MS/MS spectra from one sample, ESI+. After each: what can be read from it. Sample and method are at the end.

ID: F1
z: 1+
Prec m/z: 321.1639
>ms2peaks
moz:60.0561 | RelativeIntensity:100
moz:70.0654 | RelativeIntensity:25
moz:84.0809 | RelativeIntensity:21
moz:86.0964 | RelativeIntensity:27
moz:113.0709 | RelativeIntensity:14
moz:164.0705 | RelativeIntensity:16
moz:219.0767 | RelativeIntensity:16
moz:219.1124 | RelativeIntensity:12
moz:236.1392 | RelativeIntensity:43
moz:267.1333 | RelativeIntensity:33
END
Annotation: Precursor loses 3 H2O to 267.1333. Small ions: 113.0709 C5H9N2O+, 86.0964 C5H12N+, 84.0809 C5H10N+, 70.0654 C4H8N+. Often a marker: 86.0964 (leucine or isoleucine immonium), 84.0809 (lysine or pipecolate immonium), 70.0654 (proline immonium); isomers are possible. tR 0.6 min.

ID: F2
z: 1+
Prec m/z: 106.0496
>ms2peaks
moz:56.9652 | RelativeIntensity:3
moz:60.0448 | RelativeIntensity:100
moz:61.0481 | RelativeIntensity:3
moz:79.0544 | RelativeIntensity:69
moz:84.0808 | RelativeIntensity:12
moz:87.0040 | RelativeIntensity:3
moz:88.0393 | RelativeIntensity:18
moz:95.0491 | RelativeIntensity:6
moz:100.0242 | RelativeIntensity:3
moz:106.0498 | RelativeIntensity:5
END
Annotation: [M+H]+ of C3H7NO3, probably SERINE, NC(CO)C(=O)O. Class: Carboxylic acids and derivatives. A better scan would help confirm this. (p = 0.79). tR 0.5 min.
Candidates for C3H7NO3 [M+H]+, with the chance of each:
SERINE, NC(CO)C(=O)O (0.79)
none of these (0.21)
Peaks:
m/z 106.0498 precursor
m/z 88.0393 C3H6NO2+ (loss of H2O)
m/z 60.0448 C2H6NO+ (loss of CH2O2)

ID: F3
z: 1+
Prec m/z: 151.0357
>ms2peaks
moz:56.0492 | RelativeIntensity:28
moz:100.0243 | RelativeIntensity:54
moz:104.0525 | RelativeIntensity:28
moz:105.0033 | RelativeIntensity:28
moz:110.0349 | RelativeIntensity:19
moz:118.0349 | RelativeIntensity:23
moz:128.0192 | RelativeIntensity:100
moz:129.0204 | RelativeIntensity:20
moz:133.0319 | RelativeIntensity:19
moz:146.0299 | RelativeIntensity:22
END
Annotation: Probably not a sample metabolite as such: magnesium adduct ion, MgC5H7N2O2+. A better scan would help confirm this. (p = 0.76). tR 0.6 min.

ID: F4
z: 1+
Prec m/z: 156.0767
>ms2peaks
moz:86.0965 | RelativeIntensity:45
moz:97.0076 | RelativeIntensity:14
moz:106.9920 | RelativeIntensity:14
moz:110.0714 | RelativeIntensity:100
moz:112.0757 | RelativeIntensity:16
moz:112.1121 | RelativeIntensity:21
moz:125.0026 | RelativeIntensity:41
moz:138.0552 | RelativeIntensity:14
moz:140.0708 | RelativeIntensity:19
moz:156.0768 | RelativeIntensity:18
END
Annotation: [M+H]+ of C6H9N3O2, probably histidine, NC(Cc1c[nH]cn1)C(=O)O. tR 0.6 min.

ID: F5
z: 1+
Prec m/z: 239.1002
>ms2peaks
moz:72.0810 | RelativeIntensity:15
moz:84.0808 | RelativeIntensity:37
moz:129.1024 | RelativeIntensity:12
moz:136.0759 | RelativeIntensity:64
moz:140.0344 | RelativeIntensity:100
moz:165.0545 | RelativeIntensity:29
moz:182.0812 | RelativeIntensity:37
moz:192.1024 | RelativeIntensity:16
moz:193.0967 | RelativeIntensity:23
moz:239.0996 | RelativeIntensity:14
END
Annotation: [M+H]+ of C11H14N2O4; a weak lead is Gly-Tyr, NCC(=O)NC(Cc1ccc(O)cc1)C(=O)O or something close to it. Class: Carboxylic acids and derivatives. (p = 0.57). tR 0.5 min.
Candidates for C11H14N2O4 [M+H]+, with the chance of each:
Gly-Tyr, NCC(=O)NC(Cc1ccc(O)cc1)C(=O)O (0.57)
none of these (0.43)
Peaks:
m/z 193.0967 C10H13N2O2+ (loss of CH2O2)
m/z 182.0812 C9H12NO3+ (loss of C2H3NO)
m/z 165.0545 C9H9O3+ (loss of C2H6N2O)
m/z 140.0344 C6H6NO3+ (loss of C5H9NO)
m/z 136.0759 C8H10NO+ (loss of C3H5NO3)
m/z 84.0808 C5H10N+ (loss of C6H5NO4)
m/z 72.0810 C4H10N+ (loss of C7H5NO4)

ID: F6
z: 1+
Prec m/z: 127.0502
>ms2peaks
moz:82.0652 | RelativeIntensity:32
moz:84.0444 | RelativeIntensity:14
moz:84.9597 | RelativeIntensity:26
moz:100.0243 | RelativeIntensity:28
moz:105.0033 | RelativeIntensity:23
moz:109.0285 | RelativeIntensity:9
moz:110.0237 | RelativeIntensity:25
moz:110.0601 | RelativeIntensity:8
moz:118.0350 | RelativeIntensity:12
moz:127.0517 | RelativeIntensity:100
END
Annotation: Precursor loses NH3 to 110.0237, HNCO to 84.0444. Small ions: 110.0237 C5H4NO2+, 84.0444 C4H6NO+. Often a marker: 84.0444 (glutamate or glutamine fragment); isomers are possible. tR 0.6 min.

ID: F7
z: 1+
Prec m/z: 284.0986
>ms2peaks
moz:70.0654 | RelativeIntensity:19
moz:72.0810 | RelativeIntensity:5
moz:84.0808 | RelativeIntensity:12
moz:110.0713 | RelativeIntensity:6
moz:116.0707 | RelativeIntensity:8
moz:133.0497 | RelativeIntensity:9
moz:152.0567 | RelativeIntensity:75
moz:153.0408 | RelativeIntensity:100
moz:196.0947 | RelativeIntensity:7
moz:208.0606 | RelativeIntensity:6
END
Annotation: Tentatively Guanosine, Nc1nc2c(ncn2C2OC(CO)C(O)C2O)c(=O)[nH]1 (C10H13N5O5, [M+H]+). Class: Purine nucleosides. (p = 0.63). tR 0.5 min.
Candidates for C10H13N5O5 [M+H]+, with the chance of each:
Guanosine, Nc1nc2c(ncn2C2OC(CO)C(O)C2O)c(=O)[nH]1 (0.63)
none of these (0.37)
Peaks:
m/z 153.0408 C5H5N4O2+ (loss of C5H9NO3)
m/z 152.0567 C5H6N5O+ (loss of C5H8O4)
m/z 116.0707 C5H10NO2+ (loss of C5H4N4O3)
m/z 110.0713 C5H8N3+ (loss of C5H6N2O5)
m/z 84.0808 C5H10N+
m/z 72.0810 C4H10N+
m/z 70.0654 C4H8N+

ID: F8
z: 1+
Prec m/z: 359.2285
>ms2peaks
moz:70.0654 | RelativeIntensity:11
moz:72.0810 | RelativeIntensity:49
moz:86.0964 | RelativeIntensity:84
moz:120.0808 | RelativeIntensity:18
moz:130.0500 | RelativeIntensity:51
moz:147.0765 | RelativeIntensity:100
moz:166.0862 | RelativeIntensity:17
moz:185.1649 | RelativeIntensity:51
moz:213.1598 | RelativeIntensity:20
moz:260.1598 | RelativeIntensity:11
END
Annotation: Likely formula C16H30N4O5 ([M+H]+, ion C16H31N4O5+). Class: Polypeptides. (p = 0.97). tR 0.6 min.
Candidates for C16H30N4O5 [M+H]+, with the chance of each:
Val-Leu-Gln, CC(C)CC(NC(=O)C(N)C(C)C)C(=O)NC(CCC(N)=O)C(=O)O (0.21)
Val-Ile-Gln, CCC(C)C(NC(=O)C(N)C(C)C)C(=O)NC(CCC(N)=O)C(=O)O (0.12)
none of these (0.67)
Peaks:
m/z 260.1598 C11H22N3O4+ (loss of C5H9NO)
m/z 213.1598 C11H21N2O2+ (loss of C5H10N2O3)
m/z 185.1649 C10H21N2O+ (loss of C6H10N2O4)
m/z 166.0862 C9H12NO2+ (loss of C7H19N3O3)
m/z 147.0765 C5H11N2O3+
m/z 130.0500 C5H8NO3+
m/z 120.0808 C8H10N+
m/z 86.0964 C5H12N+
m/z 72.0810 C4H10N+
m/z 70.0654 C4H8N+

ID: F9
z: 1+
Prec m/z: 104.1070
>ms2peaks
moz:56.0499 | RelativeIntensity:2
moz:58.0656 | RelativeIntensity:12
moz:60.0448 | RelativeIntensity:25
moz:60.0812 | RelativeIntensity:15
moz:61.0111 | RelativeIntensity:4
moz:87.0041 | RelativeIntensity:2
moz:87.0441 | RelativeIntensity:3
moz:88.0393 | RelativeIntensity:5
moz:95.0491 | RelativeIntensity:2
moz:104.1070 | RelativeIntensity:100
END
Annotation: [M]+ of C5H14NO, probably Choline, C[N+](C)(C)CCO. Class: Organonitrogen compounds. (p = 0.84). tR 0.5 min.
Candidates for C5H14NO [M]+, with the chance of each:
Choline, C[N+](C)(C)CCO (0.84)
none of these (0.16)
Peaks:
m/z 104.1070 precursor
m/z 60.0812 C3H10N+ protonated trimethylamine
m/z 60.0448 C2H6NO+ (loss of C3H8)
m/z 58.0656 C3H8N+ dimethyliminium
m/z 56.0499 C3H6N+ (loss of C2H8O)

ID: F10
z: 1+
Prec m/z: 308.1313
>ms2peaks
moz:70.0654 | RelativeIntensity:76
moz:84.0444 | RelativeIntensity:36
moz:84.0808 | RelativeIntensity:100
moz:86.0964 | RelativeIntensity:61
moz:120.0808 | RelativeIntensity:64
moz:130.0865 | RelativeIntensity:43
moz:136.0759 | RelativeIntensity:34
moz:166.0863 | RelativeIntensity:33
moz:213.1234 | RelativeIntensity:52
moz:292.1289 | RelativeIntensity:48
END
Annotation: Formula candidates: C12H22NO8+ 0.52; C16H22NO3S+ 0.47. The first would be C12H21NO8 as [M+H]+. Assuming C12H22NO8+: peaks explained: 166.0863 C9H12NO2+, 136.0759 C8H10NO+, 130.0865 C6H12NO2+, 120.0808 C8H10N+, 86.0964 C5H12N+, 84.0808 C5H10N+, 84.0444 C4H6NO+, 70.0654 C4H8N+. tR 0.6 min.

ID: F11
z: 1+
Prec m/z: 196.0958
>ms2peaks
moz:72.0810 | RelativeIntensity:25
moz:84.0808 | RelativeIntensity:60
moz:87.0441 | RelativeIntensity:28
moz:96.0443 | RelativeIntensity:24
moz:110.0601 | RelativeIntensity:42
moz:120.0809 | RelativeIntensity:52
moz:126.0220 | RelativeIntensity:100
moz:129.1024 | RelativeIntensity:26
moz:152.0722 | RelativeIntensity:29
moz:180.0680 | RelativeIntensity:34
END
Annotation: Small ions: 120.0809 C8H10N+, 87.0441 C4H7O2+, 84.0808 C5H10N+, 72.0810 C4H10N+. Often a marker: 120.0809 (phenylalanine immonium), 84.0808 (lysine or pipecolate immonium); isomers are possible. tR 0.5 min.

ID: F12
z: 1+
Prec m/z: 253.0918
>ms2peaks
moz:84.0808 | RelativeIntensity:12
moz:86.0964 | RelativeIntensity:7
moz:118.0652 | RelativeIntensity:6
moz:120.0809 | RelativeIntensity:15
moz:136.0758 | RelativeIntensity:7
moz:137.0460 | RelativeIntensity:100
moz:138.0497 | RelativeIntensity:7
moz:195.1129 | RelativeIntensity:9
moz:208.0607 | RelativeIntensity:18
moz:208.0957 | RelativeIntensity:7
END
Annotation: [M+H]+ of C10H12N4O4; a weak lead is Deoxyinosine, O=c1[nH]cnc2c1ncn2C1CC(O)C(CO)O1 or something close to it. (p = 0.63). tR 0.5 min.
Candidates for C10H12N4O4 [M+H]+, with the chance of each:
Deoxyinosine, O=c1[nH]cnc2c1ncn2C1CC(O)C(CO)O1 (0.37)
1-[4-hydroxy-5-(hydroxymethyl)oxolan-2-yl]-7H-purin-6-one, O=c1c2[nH]cnc2ncn1C1CC(O)C(CO)O1 (0.03)
none of these (0.60)
Peaks:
m/z 137.0460 C5H5N4O+ (loss of C5H8O3)
m/z 136.0758 C8H10NO+ (loss of C2H3N3O3)
m/z 120.0809 C8H10N+ (loss of C2H3N3O4)
m/z 118.0652 C8H8N+ (loss of C2H5N3O4)
m/z 84.0808 C5H10N+ (loss of C5H3N3O4)

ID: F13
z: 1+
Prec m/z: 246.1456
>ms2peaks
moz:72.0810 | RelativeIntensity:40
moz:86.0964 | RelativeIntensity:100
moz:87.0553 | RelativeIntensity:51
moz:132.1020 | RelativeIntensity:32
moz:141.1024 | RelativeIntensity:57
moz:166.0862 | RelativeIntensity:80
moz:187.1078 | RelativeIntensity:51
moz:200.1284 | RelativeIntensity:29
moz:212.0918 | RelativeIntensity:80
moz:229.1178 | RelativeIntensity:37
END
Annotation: [M+H]+ of C10H19N3O4; a weak lead is Asn-Leu, CC(C)CC(NC(=O)C(N)CC(N)=O)C(=O)O or something close to it. Class: Carboxylic acids and derivatives. (p = 0.52). tR 0.6 min.
Candidates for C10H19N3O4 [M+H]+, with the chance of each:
Asn-Leu, CC(C)CC(NC(=O)C(N)CC(N)=O)C(=O)O (0.40)
Asparaginyl-Isoleucine, CCC(C)C(NC(=O)C(N)CC(N)=O)C(=O)O (0.05)
none of these (0.55)
Peaks:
m/z 229.1178 C10H17N2O4+ (loss of NH3)
m/z 187.1078 C8H15N2O3+ (loss of C2H5NO)
m/z 166.0862 C9H12NO2+ (loss of CH8N2O2)
m/z 141.1024 C7H13N2O+ (loss of C3H7NO3)
m/z 132.1020 C6H14NO2+ (loss of C4H6N2O2)
m/z 87.0553 C3H7N2O+ (loss of C7H13NO3)
m/z 86.0964 C5H12N+ (loss of C5H8N2O4)
m/z 72.0810 C4H10N+ (loss of C6H10N2O4)

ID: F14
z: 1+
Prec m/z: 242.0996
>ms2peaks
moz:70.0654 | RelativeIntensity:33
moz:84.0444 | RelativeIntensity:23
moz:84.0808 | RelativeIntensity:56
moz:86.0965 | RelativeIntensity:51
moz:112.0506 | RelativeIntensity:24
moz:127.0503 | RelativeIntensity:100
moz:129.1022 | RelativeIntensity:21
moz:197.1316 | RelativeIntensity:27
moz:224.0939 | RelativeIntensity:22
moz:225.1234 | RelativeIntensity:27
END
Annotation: Small ions: 86.0965 C5H12N+, 84.0808 C5H10N+, 84.0444 C4H6NO+, 70.0654 C4H8N+. Often a marker: 86.0965 (leucine or isoleucine immonium), 84.0808 (lysine or pipecolate immonium), 84.0444 (glutamate or glutamine fragment); isomers are possible. tR 0.6 min.

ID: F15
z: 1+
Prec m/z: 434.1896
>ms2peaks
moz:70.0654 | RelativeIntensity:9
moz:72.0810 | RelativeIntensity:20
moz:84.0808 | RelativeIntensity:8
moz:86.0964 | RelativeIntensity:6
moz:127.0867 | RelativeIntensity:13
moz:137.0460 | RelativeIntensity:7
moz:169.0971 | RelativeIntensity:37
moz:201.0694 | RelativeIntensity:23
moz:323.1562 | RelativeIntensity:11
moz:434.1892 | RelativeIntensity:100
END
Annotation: Likely formula C17H31N5O4S2 ([M+H]+, ion C17H32N5O4S2+). A better scan would help confirm this. (p = 0.81). tR 0.5 min.
Peaks:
m/z 434.1892 precursor
m/z 169.0971 C8H13N2O2+
m/z 127.0867 C6H11N2O+
m/z 86.0964 C5H12N+
m/z 84.0808 C5H10N+
m/z 72.0810 C4H10N+
m/z 70.0654 C4H8N+

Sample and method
Species: Mus musculus
Mass spectrometer: Q-Exactive
Preparation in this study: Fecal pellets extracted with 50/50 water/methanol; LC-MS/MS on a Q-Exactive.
Latitude and longitude as deposited: 32.84 N, 117.26 W
Setting: In chamber
Treatment: intermittent hypoxia (IHH)
Time: collection 1
Extract: 50/50 water/methanol
Cage: 9
Genotype: LDLR knockout
Dose: 4 weeks
Material: feces
Medium: high-fat diet
Dataset: Mouse Fecal Metabolites
